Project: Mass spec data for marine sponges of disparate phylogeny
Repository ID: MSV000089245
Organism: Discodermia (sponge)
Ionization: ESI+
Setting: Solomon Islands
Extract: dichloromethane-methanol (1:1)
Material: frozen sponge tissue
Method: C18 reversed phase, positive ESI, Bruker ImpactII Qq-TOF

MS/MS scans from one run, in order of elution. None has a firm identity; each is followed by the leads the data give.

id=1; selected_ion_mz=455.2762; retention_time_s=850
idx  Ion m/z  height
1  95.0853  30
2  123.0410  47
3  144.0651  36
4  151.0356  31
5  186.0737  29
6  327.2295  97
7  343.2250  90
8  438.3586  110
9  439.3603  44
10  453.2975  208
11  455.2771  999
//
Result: The ion is C26H40NaO5+. Another ion of the same compound would help confirm this.

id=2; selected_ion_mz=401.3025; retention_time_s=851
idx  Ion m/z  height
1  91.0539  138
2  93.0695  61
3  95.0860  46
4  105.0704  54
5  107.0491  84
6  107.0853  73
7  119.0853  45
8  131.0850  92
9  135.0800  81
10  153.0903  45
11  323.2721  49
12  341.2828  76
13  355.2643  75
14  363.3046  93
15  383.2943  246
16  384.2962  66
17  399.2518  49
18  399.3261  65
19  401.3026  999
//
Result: By mass alone: 135.0800 C9H11O+, 131.0850 C10H11+, 119.0853 C9H11+, 107.0853 C8H11+, 107.0491 C7H7O+, 93.0695 C7H9+, 91.0539 C7H7+. Often a marker: 91.0539 (benzyl or tropylium); isomers are possible.

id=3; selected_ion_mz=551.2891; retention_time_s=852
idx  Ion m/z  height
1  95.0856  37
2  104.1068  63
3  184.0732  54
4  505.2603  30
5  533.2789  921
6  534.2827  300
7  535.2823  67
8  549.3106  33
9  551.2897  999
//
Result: Precursor loses H2O to 533.2789. By mass alone: 104.1068 C5H14NO+.

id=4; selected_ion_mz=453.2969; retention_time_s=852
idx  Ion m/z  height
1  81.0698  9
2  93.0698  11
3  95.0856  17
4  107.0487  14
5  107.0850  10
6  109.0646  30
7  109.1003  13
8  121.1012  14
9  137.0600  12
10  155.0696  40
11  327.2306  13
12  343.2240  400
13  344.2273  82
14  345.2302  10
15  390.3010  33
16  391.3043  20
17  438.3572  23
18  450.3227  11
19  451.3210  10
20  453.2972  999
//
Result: By mass alone: 155.0696 C8H11O3+, 109.0646 C7H9O+.

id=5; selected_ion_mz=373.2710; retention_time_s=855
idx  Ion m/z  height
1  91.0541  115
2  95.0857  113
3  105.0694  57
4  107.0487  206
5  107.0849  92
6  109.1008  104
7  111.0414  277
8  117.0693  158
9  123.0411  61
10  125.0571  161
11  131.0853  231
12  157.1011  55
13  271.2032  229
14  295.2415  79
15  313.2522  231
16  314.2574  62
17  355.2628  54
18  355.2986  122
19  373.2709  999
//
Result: Ion C22H38NaO3+, likely [M+Na]+ of C22H38O3; structure open. Confidence 0.84.
Assigned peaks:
91.0541: C7H7+
95.0857: C7H11+
105.0694: C8H9+
107.0487: C7H7O+
107.0849: C8H11+
109.1008: C8H13+
111.0414: C4H8NaO2+
117.0693: C9H9+
123.0411: C5H8NaO2+
125.0571: C5H10NaO2+
131.0853: C10H11+
157.1011: C12H13+
271.2032: C17H28NaO+
295.2415: C22H31+ (loss of H7NaO3)
313.2522: C22H33O+ (loss of H5NaO2)
373.2709: C22H38NaO3+ (precursor)

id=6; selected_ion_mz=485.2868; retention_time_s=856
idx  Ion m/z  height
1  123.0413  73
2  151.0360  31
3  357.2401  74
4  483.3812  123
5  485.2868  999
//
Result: Ion formula probably C27H42NaO6+. Confidence 0.78.
Assigned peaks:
123.0413: C5H8NaO2+
151.0360: C6H8NaO3+
485.2868: C27H42NaO6+ (precursor)

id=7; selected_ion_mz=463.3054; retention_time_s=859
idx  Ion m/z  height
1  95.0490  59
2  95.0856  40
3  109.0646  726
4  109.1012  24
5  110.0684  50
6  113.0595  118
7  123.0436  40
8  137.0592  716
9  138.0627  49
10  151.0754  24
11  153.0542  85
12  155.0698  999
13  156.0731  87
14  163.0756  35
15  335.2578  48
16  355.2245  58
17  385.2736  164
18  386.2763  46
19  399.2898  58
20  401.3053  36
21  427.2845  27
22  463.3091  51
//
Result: Ion C27H43O6+, likely [M+H]+ of C27H42O6; structure open. Confidence 0.82.
Assigned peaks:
95.0490: C6H7O+
109.0646: C7H9O+
113.0595: C6H9O2+
123.0436: C7H7O2+
137.0592: C8H9O2+
153.0542: C8H9O3+
155.0698: C8H11O3+
335.2578: C21H35O3+
385.2736: C25H37O3+ (loss of C2H6O3)
463.3091: C27H43O6+ (precursor)

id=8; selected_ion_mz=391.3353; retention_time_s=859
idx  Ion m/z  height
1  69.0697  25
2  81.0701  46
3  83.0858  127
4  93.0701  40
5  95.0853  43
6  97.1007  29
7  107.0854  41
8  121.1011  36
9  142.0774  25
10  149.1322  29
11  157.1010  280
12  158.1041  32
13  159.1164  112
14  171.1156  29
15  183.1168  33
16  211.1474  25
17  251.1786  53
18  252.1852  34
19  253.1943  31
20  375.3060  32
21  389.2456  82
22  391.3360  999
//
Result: Ion formula probably C29H43+. Confidence 0.51.
Assigned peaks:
69.0697: C5H9+
81.0701: C6H9+
83.0858: C6H11+
93.0701: C7H9+
95.0853: C7H11+
97.1007: C7H13+
107.0854: C8H11+
121.1011: C9H13+
149.1322: C11H17+
157.1010: C12H13+
159.1164: C12H15+
171.1156: C13H15+
183.1168: C14H15+
211.1474: C16H19+
251.1786: C19H23+
253.1943: C19H25+
391.3360: C29H43+ (precursor)

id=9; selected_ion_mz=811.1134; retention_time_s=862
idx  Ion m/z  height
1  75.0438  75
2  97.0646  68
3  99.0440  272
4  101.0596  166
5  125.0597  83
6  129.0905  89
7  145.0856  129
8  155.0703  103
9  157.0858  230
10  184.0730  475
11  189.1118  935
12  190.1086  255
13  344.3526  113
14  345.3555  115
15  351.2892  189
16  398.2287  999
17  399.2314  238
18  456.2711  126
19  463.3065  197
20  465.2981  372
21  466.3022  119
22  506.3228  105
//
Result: By mass alone: 157.0858 C8H13O3+, 155.0703 C8H11O3+, 145.0856 C7H13O3+, 129.0905 C7H13O2+, 125.0597 C7H9O2+, 101.0596 C5H9O2+, 99.0440 C5H7O2+, 97.0646 C6H9O+, 75.0438 C3H7O2+.

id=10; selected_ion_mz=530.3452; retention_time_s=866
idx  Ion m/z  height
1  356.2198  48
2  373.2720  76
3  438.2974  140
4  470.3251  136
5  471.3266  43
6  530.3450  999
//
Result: Ion C29H49NNaO6+, likely [M+Na]+ of C29H49NO6; structure open. This scan alone may not settle the call. Confidence 0.84.
Assigned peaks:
373.2720: C24H37O3+
470.3251: C29H44NO4+ (loss of H5NaO2)
530.3450: C29H49NNaO6+ (precursor)

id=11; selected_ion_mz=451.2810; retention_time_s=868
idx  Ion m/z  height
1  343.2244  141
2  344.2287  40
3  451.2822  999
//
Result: Ion formula probably C27H40NaO4+. Another ion of the same compound would help confirm this. Confidence 0.50.

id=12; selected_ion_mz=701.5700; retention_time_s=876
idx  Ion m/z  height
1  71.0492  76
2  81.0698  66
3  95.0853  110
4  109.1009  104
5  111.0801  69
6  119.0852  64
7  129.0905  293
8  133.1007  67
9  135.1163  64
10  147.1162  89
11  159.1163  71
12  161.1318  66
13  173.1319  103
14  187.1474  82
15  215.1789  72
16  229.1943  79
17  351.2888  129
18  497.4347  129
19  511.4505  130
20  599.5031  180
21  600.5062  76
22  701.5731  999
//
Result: Formula candidates: C44H77O6+ 0.85. The first would be C44H76O6 as [M+H]+. Assuming C44H77O6+: assigned ions: 599.5031 C39H67O4+, 511.4505 C35H59O2+, 497.4347 C34H57O2+, 351.2888 C22H39O3+, 229.1943 C17H25+, 215.1789 C16H23+, 187.1474 C14H19+, 173.1319 C13H17+, 161.1318 C12H17+, 159.1163 C12H15+, 147.1162 C11H15+, 135.1163 C10H15+, 133.1007 C10H13+, 129.0905 C7H13O2+, 119.0852 C9H11+, 111.0801 C7H11O+, 109.1009 C8H13+, 95.0853 C7H11+, 81.0698 C6H9+, 71.0492 C4H7O+.

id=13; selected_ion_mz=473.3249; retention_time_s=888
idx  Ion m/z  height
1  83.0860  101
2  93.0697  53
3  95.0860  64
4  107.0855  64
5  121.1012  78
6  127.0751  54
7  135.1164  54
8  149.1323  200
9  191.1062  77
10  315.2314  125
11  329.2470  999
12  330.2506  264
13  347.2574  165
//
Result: Ion formula probably C29H45O5+. Confidence 0.79.
Assigned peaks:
83.0860: C6H11+
93.0697: C7H9+
95.0860: C7H11+
107.0855: C8H11+
121.1012: C9H13+
127.0751: C7H11O2+
135.1164: C10H15+
149.1323: C11H17+
191.1062: C12H15O2+
315.2314: C21H31O2+
329.2470: C22H33O2+
347.2574: C22H35O3+

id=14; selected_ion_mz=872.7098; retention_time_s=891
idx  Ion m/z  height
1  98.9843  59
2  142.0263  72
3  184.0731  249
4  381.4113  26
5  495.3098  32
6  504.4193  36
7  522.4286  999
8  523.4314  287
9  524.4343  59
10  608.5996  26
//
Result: Ion formula probably C50H99NO8P+.

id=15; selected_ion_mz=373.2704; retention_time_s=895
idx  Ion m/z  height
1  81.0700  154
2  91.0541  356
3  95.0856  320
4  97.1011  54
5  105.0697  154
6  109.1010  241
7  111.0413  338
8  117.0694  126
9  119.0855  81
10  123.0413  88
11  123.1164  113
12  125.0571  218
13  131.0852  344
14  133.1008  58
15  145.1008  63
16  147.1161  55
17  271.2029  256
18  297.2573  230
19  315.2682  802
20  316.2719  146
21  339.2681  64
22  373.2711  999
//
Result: Ion C22H38NaO3+, likely [M+Na]+ of C22H38O3; structure open. This scan alone may not settle the call. Confidence 0.89.
Assigned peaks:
81.0700: C6H9+
91.0541: C7H7+
95.0856: C7H11+
97.1011: C7H13+
105.0697: C8H9+
109.1010: C8H13+
111.0413: C4H8NaO2+
117.0694: C9H9+
119.0855: C9H11+
123.0413: C5H8NaO2+
123.1164: C9H15+
125.0571: C5H10NaO2+
131.0852: C10H11+
133.1008: C10H13+
145.1008: C11H13+
147.1161: C11H15+
271.2029: C17H28NaO+
297.2573: C22H33+ (loss of H5NaO3)
315.2682: C22H35O+ (loss of H3NaO2)
373.2711: C22H38NaO3+ (precursor)

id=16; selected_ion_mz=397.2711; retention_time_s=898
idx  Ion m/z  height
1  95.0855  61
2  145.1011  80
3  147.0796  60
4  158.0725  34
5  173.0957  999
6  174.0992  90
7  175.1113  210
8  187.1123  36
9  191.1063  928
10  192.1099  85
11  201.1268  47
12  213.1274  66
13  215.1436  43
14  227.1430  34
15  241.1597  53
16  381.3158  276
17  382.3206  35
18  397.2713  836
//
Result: Ion formula probably C24H38NaO3+. Confidence 0.51.
Assigned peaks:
95.0855: C7H11+
145.1011: C11H13+
147.0796: C10H11O+
173.0957: C12H13O+
175.1113: C12H15O+
191.1063: C12H15O2+
201.1268: C14H17O+
213.1274: C15H17O+
397.2713: C24H38NaO3+ (precursor)

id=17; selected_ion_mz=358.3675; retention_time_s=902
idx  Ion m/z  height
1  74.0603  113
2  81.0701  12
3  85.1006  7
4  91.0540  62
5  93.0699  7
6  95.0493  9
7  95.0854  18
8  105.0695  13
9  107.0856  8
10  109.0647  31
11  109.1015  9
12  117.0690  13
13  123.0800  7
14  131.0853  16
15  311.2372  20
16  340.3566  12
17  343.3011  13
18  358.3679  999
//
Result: Ion C22H48NO2+, likely [M+H]+ of C22H47NO2; structure open.

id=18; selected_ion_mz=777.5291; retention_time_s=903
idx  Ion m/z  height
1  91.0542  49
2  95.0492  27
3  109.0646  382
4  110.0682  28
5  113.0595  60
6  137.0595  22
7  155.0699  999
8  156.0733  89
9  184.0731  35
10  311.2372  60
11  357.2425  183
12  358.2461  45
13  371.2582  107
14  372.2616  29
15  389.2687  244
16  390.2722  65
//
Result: Ion C48H73O8+, likely [2M+H]+ of C24H36O4; structure open. Another ion of the same compound would help confirm this. Confidence 0.71.
Assigned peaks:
91.0542: C7H7+
109.0646: C7H9O+
113.0595: C6H9O2+
155.0699: C8H11O3+
357.2425: C23H33O3+
389.2687: C24H37O4+

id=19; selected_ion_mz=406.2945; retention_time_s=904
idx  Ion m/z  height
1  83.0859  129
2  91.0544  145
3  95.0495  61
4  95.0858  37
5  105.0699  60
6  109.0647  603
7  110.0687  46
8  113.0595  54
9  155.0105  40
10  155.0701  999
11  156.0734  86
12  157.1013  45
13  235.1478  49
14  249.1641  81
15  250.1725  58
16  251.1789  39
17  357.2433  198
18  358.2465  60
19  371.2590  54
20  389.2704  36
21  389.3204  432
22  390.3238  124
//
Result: Tentatively CC1(CCCCCCCCCCc2ccccc2)CC2(C)OC(=O)CC2OO1 or a related isomer (C24H36O4, [M+NH4]+). Confidence 0.50.
Structure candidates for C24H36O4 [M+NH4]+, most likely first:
CC1(CCCCCCCCCCc2ccccc2)CC2(C)OC(=O)CC2OO1 (0.40)
something else (0.60)
Assigned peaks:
83.0859: C6H11+
91.0544: C7H7+
95.0495: C6H7O+
105.0699: C8H9+
109.0647: C7H9O+
113.0595: C6H9O2+
155.0701: C8H11O3+
157.1013: C12H13+

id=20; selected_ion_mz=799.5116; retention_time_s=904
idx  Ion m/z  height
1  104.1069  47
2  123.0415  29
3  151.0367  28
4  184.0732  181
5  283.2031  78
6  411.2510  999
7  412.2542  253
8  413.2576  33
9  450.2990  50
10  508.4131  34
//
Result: Ion C48H72NaO8+, likely [2M+Na]+ of C24H36O4; structure open. Another ion of the same compound would help confirm this. Confidence 0.84.
Assigned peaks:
184.0732: C9H12O4+•
283.2031: C18H28NaO+
411.2510: C26H35O4+

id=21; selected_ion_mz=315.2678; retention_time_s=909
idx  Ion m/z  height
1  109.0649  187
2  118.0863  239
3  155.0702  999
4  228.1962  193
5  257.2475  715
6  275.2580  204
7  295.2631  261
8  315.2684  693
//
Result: The ion is C22H35O+. This scan alone may not settle the call. Some main peaks are unassigned, so the spectrum may be mixed.

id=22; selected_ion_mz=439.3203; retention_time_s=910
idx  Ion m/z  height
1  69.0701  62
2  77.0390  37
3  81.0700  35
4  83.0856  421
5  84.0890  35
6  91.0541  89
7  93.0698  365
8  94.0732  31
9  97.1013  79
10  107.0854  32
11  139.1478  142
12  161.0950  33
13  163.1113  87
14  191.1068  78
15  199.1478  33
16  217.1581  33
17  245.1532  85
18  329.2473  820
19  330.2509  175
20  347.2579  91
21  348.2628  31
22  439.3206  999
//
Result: Ion formula probably C29H43O3+. Confidence 0.85.
Assigned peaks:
69.0701: C5H9+
77.0390: C6H5+
81.0700: C6H9+
83.0856: C6H11+
91.0541: C7H7+
93.0698: C7H9+
97.1013: C7H13+
139.1478: C10H19+
161.0950: C11H13O+
163.1113: C11H15O+
191.1068: C12H15O2+
217.1581: C15H21O+
245.1532: C16H21O2+
329.2473: C22H33O2+
347.2579: C22H35O3+ (loss of C7H8)
439.3206: C29H43O3+ (precursor)
